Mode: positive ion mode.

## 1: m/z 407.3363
55.055/2
57.071/32 C4H9+
59.050/12 C3H7O+
69.071/4
71.086/33 C5H11+
73.066/4 C4H9O+
80.050/4
83.086/4
85.102/23 C6H13+
89.060/100
97.102/4
99.045/2
101.060/4
104.107/2
107.071/2
129.053/16
133.086/33
177.113/3
254.880/2
256.878/4
258.878/4
266.897/2
298.871/3
301.141/3
302.868/4
338.800/4
364.779/2
ID: Likely formula C22H46O6 ([M+H]+, ion C22H47O6+). Estimated probability 0.98. Observed at 22.2 min.
Structure candidates for C22H46O6 [M+H]+, most likely first: Laureth-5, CCCCCCCCCCCCOCCOCCOCCOCCOCCO, p=30%; CCCCCCCCC(C)CCOCCOCCOCCOCCOCCO, p=4%; not listed, p=66%

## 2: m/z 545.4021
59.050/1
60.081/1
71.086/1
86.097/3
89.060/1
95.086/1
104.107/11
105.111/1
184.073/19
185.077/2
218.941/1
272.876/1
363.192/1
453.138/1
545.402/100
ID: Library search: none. No formula scored well. Fragments with one fitting formula: 104.107 C5H14NO+, 89.060 C4H9O2+, 86.097 C5H12N+. Observed at 22.2 min.

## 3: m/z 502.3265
59.050/3
86.097/14 C5H12N+
89.060/2
104.107/58 C5H14NO+
146.982/5 C2H5NaO4P+
361.273/6
443.253/100 C21H41NaO6P+ loss of C3H9N
444.256/12
ID: Likely formula C24H50NO6P ([M+Na]+, ion C24H50NNaO6P+). Class: Glycerophospholipids. Estimated probability 0.94. Observed at 22.2 min.

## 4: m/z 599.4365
57.034/4
59.050/100 C3H7O+
87.045/3
89.060/12 C4H9O2+
101.060/17 C5H9O2+
104.107/5
115.075/4
117.091/14 C6H13O2+
118.987/2
133.086/4 C6H13O3+
172.947/2
223.916/2
267.164/2
541.250/3
568.454/2
ID: Tentatively CC(O)COC(C)COC(C)COC(C)COC(C)COCC(C)OCC(C)OCC(C)OCC(C)OCC(C)O or a related isomer (C30H62O11, [M+H]+). Class: Organooxygen compounds. Estimated probability 0.52. Observed at 22.3 min.
Structure candidates for C30H62O11 [M+H]+, most likely first: PPG (10), CC(O)COC(C)COC(C)COC(C)COC(C)COC(C)COC(C)COC(C)COC(C)COC(C)CO, p=30%; CC(O)COC(C)COC(C)COC(C)COC(C)COCC(C)OCC(C)OCC(C)OCC(C)OCC(C)O, p=13%; not listed, p=57%

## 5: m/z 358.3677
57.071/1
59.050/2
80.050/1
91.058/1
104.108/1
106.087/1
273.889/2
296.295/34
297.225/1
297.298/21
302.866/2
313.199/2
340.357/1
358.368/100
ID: Composition C22H48NO2+; not identified further. Observed at 22.3 min.

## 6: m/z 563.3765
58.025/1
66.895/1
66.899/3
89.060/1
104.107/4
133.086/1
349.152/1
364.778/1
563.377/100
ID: Composition C27H56NaO10+; not identified further. Another ion of the same compound would help confirm this. Observed at 22.4 min.

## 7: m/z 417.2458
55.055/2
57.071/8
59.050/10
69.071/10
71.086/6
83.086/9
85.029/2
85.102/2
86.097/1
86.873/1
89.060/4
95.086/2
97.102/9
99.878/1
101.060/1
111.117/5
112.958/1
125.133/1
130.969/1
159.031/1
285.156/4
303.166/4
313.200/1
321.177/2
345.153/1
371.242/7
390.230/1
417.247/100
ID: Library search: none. No formula scored well. Precursor loses CH2O2 to 371.242. Fragments with one fitting formula: 125.133 C9H17+, 111.117 C8H15+, 101.060 C5H9O2+, 97.102 C7H13+, 95.086 C7H11+, 89.060 C4H9O2+, 86.097 C5H12N+, 85.102 C6H13+, 85.029 C4H5O2+, 83.086 C6H11+, 71.086 C5H11+, 69.071 C5H9+. Observed at 22.4 min.

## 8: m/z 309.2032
57.034/7 C3H5O+
59.050/72 C3H7O+
66.887/5
69.070/2
107.049/3
111.042/5 C4H8NaO2+
111.117/3 C8H15+
117.091/11 C6H13O2+
149.060/4
181.086/7
221.151/5 C12H22NaO2+ loss of C4H8O2
280.851/2
294.835/6
309.203/100 C16H30NaO4+ (precursor)
ID: Tentatively 2,2,4-Trimethyl-1,3-pentadienol diisobutyrate, CC(C)C(=O)OCC(C)(C)C(OC(=O)C(C)C)C(C)C (C16H30O4, [M+Na]+). Estimated probability 0.52. Observed at 22.4 min.
Structure candidates for C16H30O4 [M+Na]+, most likely first: 2,2,4-Trimethyl-1,3-pentadienol diisobutyrate, CC(C)C(=O)OCC(C)(C)C(OC(=O)C(C)C)C(C)C, p=52%; not listed, p=48%

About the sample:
Source: Vulcanidas insolatus
Mass spectrometer: Q Exactive
Study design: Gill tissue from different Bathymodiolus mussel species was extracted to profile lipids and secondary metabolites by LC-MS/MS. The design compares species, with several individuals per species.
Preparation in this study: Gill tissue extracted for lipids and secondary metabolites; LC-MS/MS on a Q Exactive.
Material: gill tissue
Study: Bathymodiolus comp
Keywords: metabolomics
MassIVE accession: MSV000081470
